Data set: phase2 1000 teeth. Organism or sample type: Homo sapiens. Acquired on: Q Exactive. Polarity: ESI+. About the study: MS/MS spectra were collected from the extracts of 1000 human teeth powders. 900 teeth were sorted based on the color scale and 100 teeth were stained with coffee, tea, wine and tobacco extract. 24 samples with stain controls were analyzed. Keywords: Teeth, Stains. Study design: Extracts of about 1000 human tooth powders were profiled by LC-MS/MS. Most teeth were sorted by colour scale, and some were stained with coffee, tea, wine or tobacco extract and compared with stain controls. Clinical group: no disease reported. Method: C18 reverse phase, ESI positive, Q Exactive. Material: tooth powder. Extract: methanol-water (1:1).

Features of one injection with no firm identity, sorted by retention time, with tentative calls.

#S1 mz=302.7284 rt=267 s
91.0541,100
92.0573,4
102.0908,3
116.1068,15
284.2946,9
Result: Fragments with one fitting formula: 91.0541 C7H7+. Commonly read as 91.0541 (benzyl or tropylium), though other structures fit. No formula scored well. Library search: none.

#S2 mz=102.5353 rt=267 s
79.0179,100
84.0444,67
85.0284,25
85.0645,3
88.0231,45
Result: No formula scored well. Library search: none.

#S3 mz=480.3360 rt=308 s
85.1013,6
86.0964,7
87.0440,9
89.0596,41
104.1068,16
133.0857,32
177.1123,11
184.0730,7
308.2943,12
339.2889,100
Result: Fragments with one fitting formula: 133.0857 C6H13O3+, 104.1068 C5H14NO+, 89.0596 C4H9O2+, 87.0440 C4H7O2+, 86.0964 C5H12N+, 85.1013 C6H13+. Commonly read as 133.0857 (polyethylene glycol unit), 104.1068 (choline), 89.0596 (polyethylene glycol unit), though other structures fit. No formula scored well. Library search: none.

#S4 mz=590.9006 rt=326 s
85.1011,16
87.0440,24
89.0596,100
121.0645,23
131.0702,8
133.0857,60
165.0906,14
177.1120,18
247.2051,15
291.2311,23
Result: Fragments with one fitting formula: 133.0857 C6H13O3+, 131.0702 C6H11O3+, 121.0645 C8H9O+, 89.0596 C4H9O2+, 87.0440 C4H7O2+, 85.1011 C6H13+. Commonly read as 133.0857 (polyethylene glycol unit), 89.0596 (polyethylene glycol unit), though other structures fit. No formula scored well. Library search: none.

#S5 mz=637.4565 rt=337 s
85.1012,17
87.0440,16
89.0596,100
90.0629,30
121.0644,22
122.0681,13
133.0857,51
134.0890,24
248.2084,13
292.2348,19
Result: Fragments with one fitting formula: 133.0857 C6H13O3+, 89.0596 C4H9O2+, 87.0440 C4H7O2+, 85.1012 C6H13+. Commonly read as 133.0857 (polyethylene glycol unit), 89.0596 (polyethylene glycol unit), though other structures fit. No formula scored well. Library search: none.
